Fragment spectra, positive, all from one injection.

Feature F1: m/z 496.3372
	(86.095,108)
	(104.107,219) = C5H14NO+
	(125.002,128)
	(155.005,56)
	(184.074,999) = C5H15NO4P+
	(185.077,147)
	(258.113,59)
	(313.269,71)
	(324.324,66) = C21H42NO+
	(355.316,92)
-> Ion formula C24H51NO7P+; adduct and structure open. Likely class: Glycerophospholipids. This scan alone may not settle the call. Confidence 0.98. Retention 4.6 min.

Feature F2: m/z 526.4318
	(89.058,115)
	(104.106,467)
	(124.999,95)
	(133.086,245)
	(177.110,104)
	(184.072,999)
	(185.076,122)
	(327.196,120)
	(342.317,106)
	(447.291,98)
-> Fragments with one fitting formula: 104.106 C5H14NO+. Possible markers: 104.106 (choline). Retention 4.9 min.

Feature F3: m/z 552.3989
	(86.078,51)
	(86.095,55)
	(104.105,174)
	(184.072,999) = C5H15NO4P+
	(185.073,102)
	(258.107,51)
	(534.330,56)
	(534.386,121)
	(550.367,58)
	(552.393,102)
-> A weak lead: LPC 20:0 or its isomer PC O-20:0, C28H58NO7P, [M+H]+. This scan alone may not settle the call. Confidence 0.55. Retention 5.0 min.

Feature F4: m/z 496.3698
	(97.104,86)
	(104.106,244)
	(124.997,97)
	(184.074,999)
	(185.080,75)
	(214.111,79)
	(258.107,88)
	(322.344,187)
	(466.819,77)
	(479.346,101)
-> Fragments with one fitting formula: 104.106 C5H14NO+. Possible markers: 104.106 (choline). Retention 5.1 min.

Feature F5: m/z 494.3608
	(86.097,119)
	(104.107,236) = C5H14NO+
	(131.084,94)
	(138.143,99)
	(157.059,94)
	(184.073,999) = C5H15NO4P+
	(185.077,107)
	(322.347,588) = C22H44N+
	(323.353,155)
	(340.351,134)
-> Likely formula C25H52NO6P ([M+H]+, ion C25H53NO6P+). Likely class: Glycerophospholipids. Confidence 0.82. Retention 5.1 min.
Ranked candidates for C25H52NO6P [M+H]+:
CCCCCCCCCCCCCCCCC(COP(=O)([O-])OCC[N+](C)(C)C)OC(C)=O, p=23%
none of these, p=77%

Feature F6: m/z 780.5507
	(146.981,255) = C2H5NaO4P+
	(184.073,999)
	(575.501,49)
	(597.484,122)
	(598.487,40)
	(599.496,34)
	(721.476,90) = C39H71NaO8P+ (loss of C3H9N)
	(722.480,38)
	(723.491,34)
	(780.550,93) = precursor
-> Tentative composition C42H80NNaO8P+. Likely class: Glycerophospholipids. Confidence 0.62. Retention 5.2 min.

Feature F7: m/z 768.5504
	(86.096,68) = C5H12N+
	(146.982,420)
	(184.073,999) = C5H15NO4P+
	(185.074,86)
	(563.504,72) = C36H67O4+
	(585.482,205)
	(597.490,73)
	(709.475,112)
	(710.484,97)
	(768.549,196) = precursor
-> Tentative composition C43H79NO8P+. Likely class: Glycerophospholipids. Confidence 0.52. Retention 5.3 min.

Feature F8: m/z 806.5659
	(146.981,999) = C2H5NaO4P+
	(164.992,127) = C2H7NaO5P+
	(184.073,805)
	(601.519,223)
	(623.500,464)
	(624.506,234) = C35H72NNaO4P+
	(625.512,99)
	(747.493,336) = C41H73NaO8P+ (loss of C3H9N)
	(748.495,178)
	(806.565,414) = precursor
-> Tentative composition C44H82NNaO8P+. Likely class: Glycerophospholipids. Confidence 0.74. Retention 5.6 min.

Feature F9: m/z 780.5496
	(146.981,335) = C2H5NaO4P+
	(184.073,999)
	(575.504,73)
	(597.484,155)
	(598.484,65)
	(599.501,48)
	(721.477,116) = C39H71NaO8P+ (loss of C3H9N)
	(722.481,56)
	(723.489,43) = C39H73NaO8P+ (loss of C3H7N)
	(780.549,120) = precursor
-> Tentative composition C42H80NNaO8P+. Likely class: Glycerophospholipids. Confidence 0.62. Retention 5.7 min.

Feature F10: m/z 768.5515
	(146.981,447)
	(164.990,40)
	(184.073,999) = C5H15NO4P+
	(185.077,60)
	(563.501,112) = C36H67O4+
	(585.483,208)
	(586.490,76)
	(709.478,113) = C40H70O8P+ (loss of C3H9N)
	(710.485,47)
	(768.550,136) = precursor
-> Tentative composition C43H79NO8P+. Retention 5.8 min.

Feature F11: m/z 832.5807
	(86.092,170)
	(146.981,460)
	(164.991,172)
	(184.073,999) = C5H15NO4P+
	(647.498,272) = C36H72O7P+
	(649.515,338)
	(771.496,188)
	(773.513,267) = C45H74O8P+ (loss of C3H9N)
	(830.570,188)
	(832.583,307) = precursor
-> Probably PC 40:7, C48H82NO8P, as [M+H]+. Confidence 0.76. Retention 6.0 min.

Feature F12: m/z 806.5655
	(146.981,790) = C2H5NaO4P+
	(184.073,999)
	(601.520,242)
	(623.500,539)
	(624.506,299) = C35H72NNaO4P+
	(625.513,122)
	(747.491,366) = C41H73NaO8P+ (loss of C3H9N)
	(748.497,188) = C41H74NaO8P+•
	(749.505,117) = C41H75NaO8P+ (loss of C3H7N)
	(806.566,435) = precursor
-> Tentative composition C44H82NNaO8P+. Likely class: Glycerophospholipids. Confidence 0.74. Retention 6.1 min.

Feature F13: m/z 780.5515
	(146.981,451) = C2H5NaO4P+
	(184.073,999)
	(575.501,88)
	(597.486,209)
	(598.487,96)
	(599.500,78)
	(721.477,143) = C39H71NaO8P+ (loss of C3H9N)
	(722.480,63)
	(723.492,58) = C39H73NaO8P+ (loss of C3H7N)
	(780.551,156) = precursor
-> Tentative composition C42H80NNaO8P+. Likely class: Glycerophospholipids. Confidence 0.62. Retention 6.3 min.

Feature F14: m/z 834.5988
	(146.982,148)
	(184.024,57) = C7H6NO5+
	(184.072,999) = C5H15NO4P+
	(185.075,106)
	(627.528,52)
	(649.515,129)
	(773.512,55)
	(775.518,52)
	(776.449,56)
	(834.600,121) = precursor
-> Probably PC 40:6, C48H84NO8P, as [M+H]+. Confidence 0.89. Retention 6.4 min.

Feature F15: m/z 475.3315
	(213.129,47) = C15H17O+
	(215.127,132)
	(216.137,41) = C14H18NO+
	(228.139,129) = C15H18NO+
	(242.156,140)
	(243.160,128)
	(247.124,84) = C17H15N2+
	(258.184,999) = C17H24NO+
	(259.188,255)
	(275.150,72)
-> Tentative composition C31H43N2O2+. This scan alone may not settle the call. Confidence 0.74. Retention 6.7 min.

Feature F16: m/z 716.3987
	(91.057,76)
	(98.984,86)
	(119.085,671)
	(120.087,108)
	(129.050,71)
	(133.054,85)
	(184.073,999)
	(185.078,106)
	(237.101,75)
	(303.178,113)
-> Fragments with one fitting formula: 119.085 C9H11+. Retention 6.8 min.

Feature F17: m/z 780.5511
	(86.096,49) = C5H12N+
	(146.982,222) = C2H5NaO4P+
	(164.995,32)
	(184.073,999)
	(575.502,34)
	(597.486,110)
	(598.492,40)
	(599.500,47)
	(721.478,78) = C39H71NaO8P+ (loss of C3H9N)
	(780.550,112) = precursor
-> Tentative composition C42H80NNaO8P+. Likely class: Glycerophospholipids. Confidence 0.62. Retention 6.9 min.

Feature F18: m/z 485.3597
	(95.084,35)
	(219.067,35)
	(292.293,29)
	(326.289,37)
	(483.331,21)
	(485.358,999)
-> Tentative composition C29H50NaO4+. This ion alone may not settle the call. Retention 7.0 min.

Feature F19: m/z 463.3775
	(125.061,156) = C7H9O2+
	(127.076,248) = C7H11O2+
	(139.075,999) = C8H11O2+
	(151.074,158)
	(167.074,156)
	(169.088,125)
	(177.091,183) = C11H13O2+
	(319.296,131)
	(347.329,125) = C24H43O+
	(417.369,165)
-> Tentative composition C29H51O4+. Confidence 0.56. Retention 7.0 min.
Ranked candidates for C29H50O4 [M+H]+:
Alpha-Tocospiro A, CC(=O)C1(O)C(C)=C(C)C(=O)C12CCC(C)(CCCC(C)CCCC(C)CCCC(C)C)O2, p=23%
CC(=O)C12OC(C)(CCCC(C)CCCC(C)CCCC(C)C)CCC1(O)C(=O)C(C)=C2C, p=4%
none of these, p=73%

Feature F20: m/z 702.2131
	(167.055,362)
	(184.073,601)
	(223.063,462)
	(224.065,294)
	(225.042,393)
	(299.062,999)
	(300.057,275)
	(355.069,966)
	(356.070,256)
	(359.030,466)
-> Unassigned. Retention 7.1 min.

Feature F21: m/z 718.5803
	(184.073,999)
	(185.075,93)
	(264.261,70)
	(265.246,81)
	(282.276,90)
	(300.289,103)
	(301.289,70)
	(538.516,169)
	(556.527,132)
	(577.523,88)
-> Mass differences fit C6H10O5 to 556.527, C6H12O6 to 538.516. Retention 7.1 min.

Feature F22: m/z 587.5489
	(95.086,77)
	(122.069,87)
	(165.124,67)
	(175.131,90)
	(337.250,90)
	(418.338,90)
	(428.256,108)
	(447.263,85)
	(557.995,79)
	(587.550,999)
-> Tentative composition C36H72N2NaO2+. This ion alone may not settle the call. Retention 7.1 min.

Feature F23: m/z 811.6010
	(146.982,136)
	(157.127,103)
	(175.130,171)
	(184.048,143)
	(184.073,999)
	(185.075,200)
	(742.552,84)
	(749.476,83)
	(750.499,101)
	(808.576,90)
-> A weak lead: PC 38:4, C46H84NO8P, [M+H]+. What was isolated is the M+1 isotope of that ion. Confidence 0.62. Retention 7.2 min.

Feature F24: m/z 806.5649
	(86.098,172)
	(146.981,522)
	(164.992,101)
	(184.074,999) = C5H15NO4P+
	(623.503,300)
	(624.498,102)
	(747.498,141) = C43H72O8P+ (loss of C3H9N)
	(748.493,79) = C42H71NO8P+ (loss of C4H10)
	(804.547,109)
	(806.562,283) = precursor
-> Probably PC 38:6, C46H80NO8P, as [M+H]+. Confidence 0.76. Retention 7.2 min.

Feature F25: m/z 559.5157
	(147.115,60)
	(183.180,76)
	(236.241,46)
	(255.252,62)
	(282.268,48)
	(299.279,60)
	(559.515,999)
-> Ion formula C34H68N2NaO2+; adduct and structure open. This ion alone may not settle the call. Retention 7.3 min.

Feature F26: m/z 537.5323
	(95.088,67)
	(123.116,79) = C9H15+
	(156.090,62)
	(254.252,71)
	(264.265,224)
	(265.275,73)
	(281.292,89)
	(282.278,999) = C18H36NO+
	(283.282,463)
	(299.307,160) = C18H39N2O+
-> [M+H]+ of C34H68N2O2; a weak lead is N-[2-(hexadecanoylamino)ethyl]hexadecanamide, CCCCCCCCCCCCCCCC(=O)NCCNC(=O)CCCCCCCCCCCCCCC or something close to it. Likely class: Fatty Acyls. This scan alone may not settle the call. Confidence 0.58. Retention 7.3 min.
Ranked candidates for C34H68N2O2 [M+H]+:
N-[2-(hexadecanoylamino)ethyl]hexadecanamide, CCCCCCCCCCCCCCCC(=O)NCCNC(=O)CCCCCCCCCCCCCCC, p=58%
none of these, p=42%

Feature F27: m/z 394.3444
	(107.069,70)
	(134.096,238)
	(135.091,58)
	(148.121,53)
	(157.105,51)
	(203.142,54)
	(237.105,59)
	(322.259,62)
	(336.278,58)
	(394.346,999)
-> Ion formula C28H44N+; adduct and structure open. This scan alone may not settle the call. Retention 7.4 min.

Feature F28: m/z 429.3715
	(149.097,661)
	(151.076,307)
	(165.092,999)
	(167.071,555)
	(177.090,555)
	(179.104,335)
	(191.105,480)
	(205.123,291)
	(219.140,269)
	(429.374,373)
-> Tentative composition C29H49O2+. Retention 7.4 min.

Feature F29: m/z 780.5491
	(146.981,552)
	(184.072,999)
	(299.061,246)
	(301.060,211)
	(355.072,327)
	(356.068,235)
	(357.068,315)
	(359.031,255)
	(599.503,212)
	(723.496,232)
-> Tentative composition C44H79NO8P+. This scan alone may not settle the call. Retention 7.4 min.

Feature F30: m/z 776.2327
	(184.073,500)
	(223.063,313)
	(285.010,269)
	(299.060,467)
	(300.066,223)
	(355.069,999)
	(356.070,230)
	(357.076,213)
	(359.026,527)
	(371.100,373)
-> Reads as siloxane background ion. Confidence 0.95. Retention 7.4 min.

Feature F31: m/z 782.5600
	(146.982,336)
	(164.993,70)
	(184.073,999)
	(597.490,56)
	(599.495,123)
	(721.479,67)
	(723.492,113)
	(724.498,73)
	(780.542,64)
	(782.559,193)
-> Tentative composition C42H80NNaO8P+. What was isolated is the M+2 isotope of that ion. Confidence 0.65. Retention 7.5 min.

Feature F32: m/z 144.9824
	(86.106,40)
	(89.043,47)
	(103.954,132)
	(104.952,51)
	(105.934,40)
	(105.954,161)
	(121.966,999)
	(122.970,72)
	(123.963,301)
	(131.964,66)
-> Reads as inorganic or metal-containing ion. Confidence 0.80. Retention 7.9 min.

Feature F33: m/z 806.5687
	(146.981,274)
	(184.073,999) = C5H15NO4P+
	(185.073,98)
	(621.492,57)
	(623.499,172)
	(624.506,119)
	(625.511,62)
	(747.492,148) = C43H72O8P+ (loss of C3H9N)
	(748.497,82)
	(806.563,138) = precursor
-> Likely formula C46H80NO8P ([M+H]+, ion C46H81NO8P+). Likely class: Glycerophospholipids. Confidence 0.89. Retention 8.0 min.

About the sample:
Sample origin: Mus musculus
Acquired on: impact
Study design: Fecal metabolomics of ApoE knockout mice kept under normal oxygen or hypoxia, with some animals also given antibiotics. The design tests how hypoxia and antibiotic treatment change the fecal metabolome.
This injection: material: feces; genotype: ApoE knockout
Study: ApoE-Knockout Mice Hypoxia Antibiotics
